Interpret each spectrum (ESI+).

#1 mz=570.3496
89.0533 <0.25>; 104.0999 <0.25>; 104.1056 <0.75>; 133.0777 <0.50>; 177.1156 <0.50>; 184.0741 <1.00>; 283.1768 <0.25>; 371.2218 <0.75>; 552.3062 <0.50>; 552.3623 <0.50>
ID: A weak lead: LPC 22:6, C30H50NO7P, [M+H]+. What was isolated is the M+2 isotope of that ion. The spectrum may be mixed. It comes off at 2.3 min.

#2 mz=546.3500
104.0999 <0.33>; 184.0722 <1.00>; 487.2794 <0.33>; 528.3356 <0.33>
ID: Ion formula C26H54NNaO7P+; adduct and structure open. Class: Glycerophospholipids. This scan alone may not settle the call. It comes off at 2.3 min.
Assigned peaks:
- 487.2794 = C23H45NaO7P+ (loss of C3H9N)

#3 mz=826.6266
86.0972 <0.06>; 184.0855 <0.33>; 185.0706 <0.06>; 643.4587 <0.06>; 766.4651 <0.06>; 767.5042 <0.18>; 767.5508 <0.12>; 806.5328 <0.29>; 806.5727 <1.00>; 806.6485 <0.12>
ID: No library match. No confident formula. Small ions: 86.0972 C5H12N+. The spectrum may be mixed. It comes off at 2.3 min.

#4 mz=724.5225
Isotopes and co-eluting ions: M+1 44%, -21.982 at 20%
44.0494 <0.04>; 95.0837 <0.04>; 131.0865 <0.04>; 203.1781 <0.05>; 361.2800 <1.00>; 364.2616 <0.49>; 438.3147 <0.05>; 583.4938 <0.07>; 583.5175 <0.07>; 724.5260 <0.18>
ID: Ion formula C41H75NO7P+; adduct and structure open. It comes off at 2.4 min.

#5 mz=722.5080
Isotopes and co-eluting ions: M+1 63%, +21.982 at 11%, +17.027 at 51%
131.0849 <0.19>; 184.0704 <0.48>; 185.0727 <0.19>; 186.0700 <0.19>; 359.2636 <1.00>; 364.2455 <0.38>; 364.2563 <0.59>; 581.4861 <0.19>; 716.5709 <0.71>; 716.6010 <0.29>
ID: Ion formula probably C41H73NO7P+. It comes off at 2.4 min.

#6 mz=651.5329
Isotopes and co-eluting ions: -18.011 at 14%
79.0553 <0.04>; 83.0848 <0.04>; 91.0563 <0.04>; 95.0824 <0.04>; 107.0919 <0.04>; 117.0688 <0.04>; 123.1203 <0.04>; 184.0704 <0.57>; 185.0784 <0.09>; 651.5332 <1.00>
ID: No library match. No confident formula. Small ions: 83.0848 C6H11+, 79.0553 C6H7+. It comes off at 2.4 min.

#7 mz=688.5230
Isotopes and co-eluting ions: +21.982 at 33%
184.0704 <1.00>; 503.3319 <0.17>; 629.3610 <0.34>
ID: Ion formula probably C38H75NO7P+. This ion alone may not settle the call. It comes off at 2.4 min.

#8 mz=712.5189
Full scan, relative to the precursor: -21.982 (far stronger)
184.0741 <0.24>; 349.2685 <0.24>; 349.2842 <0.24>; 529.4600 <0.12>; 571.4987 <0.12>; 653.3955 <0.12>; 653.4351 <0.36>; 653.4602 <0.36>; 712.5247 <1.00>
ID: Ion formula C38H76NNaO7P+; adduct and structure open. Class: Glycerophospholipids. This ion alone may not settle the call. It comes off at 2.4 min.
Assigned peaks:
- 349.2685 = C20H38NaO3+
- 712.5247 = C38H76NNaO7P+ (precursor)

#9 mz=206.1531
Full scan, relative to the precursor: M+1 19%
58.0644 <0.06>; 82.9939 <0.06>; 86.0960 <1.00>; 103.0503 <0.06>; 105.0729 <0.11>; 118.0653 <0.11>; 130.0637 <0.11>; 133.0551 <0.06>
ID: Ion C13H20NO+, likely [M+H]+ of C13H19NO; structure open. It comes off at 2.4 min.
Assigned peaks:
- 58.0644 = C3H8N+
- 86.0960 = C5H12N+
- 118.0653 = C8H8N+ (loss of C5H12O)
Candidates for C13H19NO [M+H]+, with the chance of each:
- 0.46 CCN(CC)CCC(=O)c1ccccc1
- 0.54 none of these

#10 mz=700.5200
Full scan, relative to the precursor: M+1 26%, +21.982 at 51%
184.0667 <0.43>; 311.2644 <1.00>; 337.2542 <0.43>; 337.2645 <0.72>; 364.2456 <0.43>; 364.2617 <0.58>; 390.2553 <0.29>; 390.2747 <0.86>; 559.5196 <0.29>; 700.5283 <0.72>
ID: Ion formula probably C39H75NO7P+. Class: Glycerophospholipids. This scan alone may not settle the call. It comes off at 2.4 min.
Assigned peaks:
- 337.2542 = C24H33O+
- 364.2456 = C21H34NO4+
- 390.2747 = C20H41NO4P+
- 559.5196 = C34H72O3P+
- 700.5283 = C39H75NO7P+ (precursor)

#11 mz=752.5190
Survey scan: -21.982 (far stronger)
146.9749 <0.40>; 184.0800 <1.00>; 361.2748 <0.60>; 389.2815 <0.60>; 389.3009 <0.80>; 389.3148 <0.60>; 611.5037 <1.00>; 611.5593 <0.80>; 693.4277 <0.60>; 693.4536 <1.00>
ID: Ion C40H76NNaO8P+, likely [M+Na]+ of C40H76NO8P; structure open. Class: Glycerophospholipids. This ion alone may not settle the call. It comes off at 2.4 min.
Assigned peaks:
- 361.2748 = C23H37O3+
- 389.3009 = C23H42NaO3+
- 611.5593 = C38H75O5+

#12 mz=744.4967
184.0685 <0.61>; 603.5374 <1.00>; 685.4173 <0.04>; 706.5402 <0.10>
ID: Ion formula probably C38H76KNO8P+. This ion alone may not settle the call. It comes off at 2.5 min.

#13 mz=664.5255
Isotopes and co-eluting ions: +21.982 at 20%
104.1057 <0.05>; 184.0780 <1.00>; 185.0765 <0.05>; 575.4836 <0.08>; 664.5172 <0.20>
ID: Ion formula C36H75NO7P+; adduct and structure open. This scan alone may not settle the call. Some main peaks are unassigned, so the spectrum may be mixed. It comes off at 2.5 min.

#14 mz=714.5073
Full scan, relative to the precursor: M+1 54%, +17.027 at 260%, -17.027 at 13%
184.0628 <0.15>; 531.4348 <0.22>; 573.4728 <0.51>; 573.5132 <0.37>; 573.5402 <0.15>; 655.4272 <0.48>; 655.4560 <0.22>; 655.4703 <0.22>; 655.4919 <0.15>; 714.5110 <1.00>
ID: Ion formula probably C39H73NO8P+. This scan alone may not settle the call. It comes off at 2.5 min.
Assigned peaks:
- 655.4272 = C36H64O8P+ (loss of C3H9N)
- 655.4703 = C37H68O7P+ (loss of C2H5NO)
- 714.5110 = C39H73NO8P+ (precursor)

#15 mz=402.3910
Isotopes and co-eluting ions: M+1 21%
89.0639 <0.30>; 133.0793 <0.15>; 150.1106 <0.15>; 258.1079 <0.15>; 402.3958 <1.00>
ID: Ion formula C24H52NO3+; adduct and structure open. This scan alone may not settle the call. It comes off at 2.5 min.

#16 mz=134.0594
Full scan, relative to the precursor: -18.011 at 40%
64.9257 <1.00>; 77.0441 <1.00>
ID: Ion formula probably C8H8NO+. This ion alone may not settle the call. Some main peaks are unassigned, so the spectrum may be mixed. It comes off at 2.5 min.

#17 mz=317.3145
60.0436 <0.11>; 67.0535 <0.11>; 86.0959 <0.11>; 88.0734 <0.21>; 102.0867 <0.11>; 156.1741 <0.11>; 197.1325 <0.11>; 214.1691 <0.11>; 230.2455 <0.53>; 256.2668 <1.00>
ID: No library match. No confident formula. Small ions: 156.1741 C10H22N+, 86.0959 C5H12N+, 60.0436 C2H6NO+. It comes off at 2.5 min.

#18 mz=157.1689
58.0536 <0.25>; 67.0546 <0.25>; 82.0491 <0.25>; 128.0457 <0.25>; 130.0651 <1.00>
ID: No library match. No confident formula. The spectrum may be mixed. It comes off at 2.5 min.

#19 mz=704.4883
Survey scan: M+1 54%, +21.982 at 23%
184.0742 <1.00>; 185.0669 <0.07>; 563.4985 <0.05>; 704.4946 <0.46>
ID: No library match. Ranked ion formulas (unconfirmed): C37H71NO9P+ (75% of fragment height). It comes off at 2.6 min.

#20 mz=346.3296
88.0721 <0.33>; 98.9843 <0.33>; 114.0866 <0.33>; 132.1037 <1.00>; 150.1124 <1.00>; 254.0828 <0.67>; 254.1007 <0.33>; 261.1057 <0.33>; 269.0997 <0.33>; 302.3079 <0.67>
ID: Ion formula probably C20H44NO3+. This scan alone may not settle the call. It comes off at 2.6 min.

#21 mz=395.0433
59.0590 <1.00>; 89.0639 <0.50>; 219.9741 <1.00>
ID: Ion formula probably C16H17KN2NaO4S+. This ion alone may not settle the call. The spectrum may be mixed. It comes off at 2.6 min.
Assigned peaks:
- 59.0590 = C2H7N2+

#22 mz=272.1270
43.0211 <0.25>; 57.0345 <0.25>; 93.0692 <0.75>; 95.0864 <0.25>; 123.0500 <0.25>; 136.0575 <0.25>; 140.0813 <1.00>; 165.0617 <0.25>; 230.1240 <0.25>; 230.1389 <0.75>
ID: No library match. No confident formula. Small ions: 95.0864 C7H11+, 57.0345 C3H5O+. It comes off at 2.6 min.

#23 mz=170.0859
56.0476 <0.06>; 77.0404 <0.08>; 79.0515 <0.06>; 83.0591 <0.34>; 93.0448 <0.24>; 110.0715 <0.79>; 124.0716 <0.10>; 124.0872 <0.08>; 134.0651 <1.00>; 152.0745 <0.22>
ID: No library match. No confident formula. Neutral losses: H2O to 152.0745, 2 H2O to 134.0651. It comes off at 2.6 min.

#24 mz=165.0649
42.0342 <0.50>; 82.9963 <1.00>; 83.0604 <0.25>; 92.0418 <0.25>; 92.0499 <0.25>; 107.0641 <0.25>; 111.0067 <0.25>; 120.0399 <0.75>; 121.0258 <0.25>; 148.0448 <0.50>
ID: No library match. No confident formula. Small ions: 92.0499 C6H6N+, 83.0604 C4H7N2+, 42.0342 C2H4N+. The spectrum may be mixed. It comes off at 2.7 min.

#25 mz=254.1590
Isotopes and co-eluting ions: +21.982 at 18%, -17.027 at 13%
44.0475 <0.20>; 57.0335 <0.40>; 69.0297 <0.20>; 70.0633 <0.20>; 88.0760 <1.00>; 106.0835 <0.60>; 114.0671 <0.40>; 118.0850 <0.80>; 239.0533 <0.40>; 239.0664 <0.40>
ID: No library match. No confident formula. Small ions: 118.0850 C5H12NO2+, 88.0760 C4H10NO+, 57.0335 C3H5O+. It comes off at 2.7 min.

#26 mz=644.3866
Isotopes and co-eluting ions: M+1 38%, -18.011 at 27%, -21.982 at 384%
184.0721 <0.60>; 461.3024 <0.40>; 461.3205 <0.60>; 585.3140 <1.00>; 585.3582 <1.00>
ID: Likely the lipid PC 23:1;O (C31H60NO9P, [M+Na]+). This ion alone may not settle the call. It comes off at 2.7 min.
Assigned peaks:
- 585.3140 = C28H51NaO9P+ (loss of C3H9N)
- 585.3582 = C31H54O8P+ (loss of H6NNaO)

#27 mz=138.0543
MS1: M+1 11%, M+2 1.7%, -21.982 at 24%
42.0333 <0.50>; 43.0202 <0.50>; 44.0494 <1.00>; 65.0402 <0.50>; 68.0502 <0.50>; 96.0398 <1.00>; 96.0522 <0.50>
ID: Ion formula C7H8NO2+; adduct and structure open. Possibly formed in the source. Some main peaks are unassigned, so the spectrum may be mixed. It comes off at 2.7 min.

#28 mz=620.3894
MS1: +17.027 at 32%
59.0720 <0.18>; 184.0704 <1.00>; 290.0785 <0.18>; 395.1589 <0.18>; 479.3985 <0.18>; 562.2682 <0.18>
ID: Ion formula probably C31H59NO9P+. It comes off at 2.7 min.

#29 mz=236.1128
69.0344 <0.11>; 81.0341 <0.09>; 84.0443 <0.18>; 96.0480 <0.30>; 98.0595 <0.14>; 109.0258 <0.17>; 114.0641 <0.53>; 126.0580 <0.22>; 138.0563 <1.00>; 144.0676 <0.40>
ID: Ion formula C9H18NO6+; adduct and structure open. This scan alone may not settle the call. Some main peaks are unassigned, so the spectrum may be mixed. It comes off at 2.7 min.

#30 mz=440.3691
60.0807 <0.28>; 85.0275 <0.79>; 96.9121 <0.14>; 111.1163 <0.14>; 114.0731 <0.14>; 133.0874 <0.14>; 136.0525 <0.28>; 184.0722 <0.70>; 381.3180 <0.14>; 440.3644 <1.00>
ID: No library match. No confident formula. Small ions: 111.1163 C8H15+, 60.0807 C3H10N+. It comes off at 2.7 min.

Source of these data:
Source: Homo sapiens
MS platform: ABI Sciex 6600 TripleTOF
Study design: Untargeted metabolomics of wild-type and circLARP2-deficient (CRISPR knockout) PLC hepatocellular carcinoma cells. The study asks how loss of this circular RNA changes cellular metabolism and lipid content.
This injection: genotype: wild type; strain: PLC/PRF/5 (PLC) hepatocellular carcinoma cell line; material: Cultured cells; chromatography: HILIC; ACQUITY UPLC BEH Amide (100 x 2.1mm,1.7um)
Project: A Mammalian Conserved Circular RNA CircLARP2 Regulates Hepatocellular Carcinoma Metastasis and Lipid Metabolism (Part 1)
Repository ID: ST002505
